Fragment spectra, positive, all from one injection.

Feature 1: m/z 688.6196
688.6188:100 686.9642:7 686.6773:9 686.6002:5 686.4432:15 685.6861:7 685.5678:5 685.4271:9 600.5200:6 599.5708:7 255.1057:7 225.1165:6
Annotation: Reads as inorganic or metal-containing ion. This scan alone may not settle the call. RT = 5.1 min

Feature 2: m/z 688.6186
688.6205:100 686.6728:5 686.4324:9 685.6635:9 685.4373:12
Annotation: Reads as inorganic or metal-containing ion. This scan alone may not settle the call. RT = 5.2 min

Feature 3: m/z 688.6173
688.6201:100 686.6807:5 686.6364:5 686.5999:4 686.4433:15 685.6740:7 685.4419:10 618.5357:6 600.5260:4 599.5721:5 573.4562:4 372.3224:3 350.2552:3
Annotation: Reads as inorganic or metal-containing ion. This scan alone may not settle the call. RT = 5.2 min

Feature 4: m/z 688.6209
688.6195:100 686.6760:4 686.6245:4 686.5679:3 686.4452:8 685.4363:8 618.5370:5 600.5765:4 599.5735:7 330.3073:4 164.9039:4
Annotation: Reads as inorganic or metal-containing ion. RT = 5.2 min

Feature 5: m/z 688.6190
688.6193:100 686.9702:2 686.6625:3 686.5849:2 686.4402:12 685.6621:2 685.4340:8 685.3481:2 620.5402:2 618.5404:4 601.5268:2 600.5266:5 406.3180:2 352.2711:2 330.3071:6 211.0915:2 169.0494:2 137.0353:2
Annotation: Reads as inorganic or metal-containing ion. This scan alone may not settle the call. RT = 5.7 min

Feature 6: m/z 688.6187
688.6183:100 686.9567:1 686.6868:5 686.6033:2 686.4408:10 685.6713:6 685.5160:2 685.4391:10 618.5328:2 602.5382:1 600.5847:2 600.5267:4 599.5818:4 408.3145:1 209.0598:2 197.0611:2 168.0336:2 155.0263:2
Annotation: Reads as inorganic or metal-containing ion. This scan alone may not settle the call. RT = 5.7 min

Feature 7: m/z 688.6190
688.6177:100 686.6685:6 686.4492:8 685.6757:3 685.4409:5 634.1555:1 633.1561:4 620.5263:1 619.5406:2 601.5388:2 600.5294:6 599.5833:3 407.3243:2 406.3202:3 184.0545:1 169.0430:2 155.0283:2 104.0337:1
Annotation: Reads as inorganic or metal-containing ion. This scan alone may not settle the call. RT = 5.7 min

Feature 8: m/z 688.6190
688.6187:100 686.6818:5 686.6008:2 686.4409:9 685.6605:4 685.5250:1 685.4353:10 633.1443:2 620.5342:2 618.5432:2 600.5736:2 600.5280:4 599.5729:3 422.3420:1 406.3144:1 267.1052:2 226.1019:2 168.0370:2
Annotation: Reads as inorganic or metal-containing ion. This scan alone may not settle the call. RT = 5.7 min

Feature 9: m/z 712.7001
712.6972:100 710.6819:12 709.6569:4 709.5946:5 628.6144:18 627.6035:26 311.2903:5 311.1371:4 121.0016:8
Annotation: Best ion formula, uncertain: C48H90NO2+. This scan alone may not settle the call. RT = 6.0 min

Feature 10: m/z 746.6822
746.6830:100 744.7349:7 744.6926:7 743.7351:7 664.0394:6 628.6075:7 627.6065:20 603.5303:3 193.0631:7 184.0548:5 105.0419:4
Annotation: Best ion formula, uncertain: C51H88NO2+. This scan alone may not settle the call. RT = 6.1 min

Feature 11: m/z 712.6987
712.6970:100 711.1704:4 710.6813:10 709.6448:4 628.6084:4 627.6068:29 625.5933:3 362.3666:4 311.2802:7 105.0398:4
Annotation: Best ion formula, uncertain: C48H90NO2+. This scan alone may not settle the call. RT = 6.1 min

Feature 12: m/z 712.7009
712.6989:100[C48H90NO2+ precursor] 710.6818:8 709.6417:4 628.6121:9 627.6084:26[C43H79O2+ loss of C5H11N] 311.2894:4
Annotation: Best ion formula, uncertain: C48H90NO2+. This scan alone may not settle the call. RT = 6.1 min

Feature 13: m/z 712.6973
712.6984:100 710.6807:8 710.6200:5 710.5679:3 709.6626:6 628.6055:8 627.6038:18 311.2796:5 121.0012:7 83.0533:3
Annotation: Best ion formula, uncertain: C48H90NO2+. This scan alone may not settle the call. RT = 6.1 min

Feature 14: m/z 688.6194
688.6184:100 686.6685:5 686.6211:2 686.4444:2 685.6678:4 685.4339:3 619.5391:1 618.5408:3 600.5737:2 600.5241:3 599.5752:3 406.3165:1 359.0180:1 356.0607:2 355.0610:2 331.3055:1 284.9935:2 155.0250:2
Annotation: Reads as inorganic or metal-containing ion. This scan alone may not settle the call. RT = 6.3 min

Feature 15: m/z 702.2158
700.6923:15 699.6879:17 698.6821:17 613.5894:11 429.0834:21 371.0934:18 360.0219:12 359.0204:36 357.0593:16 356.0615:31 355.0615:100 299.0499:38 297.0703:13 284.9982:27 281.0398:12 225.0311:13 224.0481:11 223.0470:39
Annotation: Formula: undetermined. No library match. RT = 6.3 min

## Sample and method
MS platform: impact HD
Run type: pooled QC
Title: Moorena bouillonii extracts
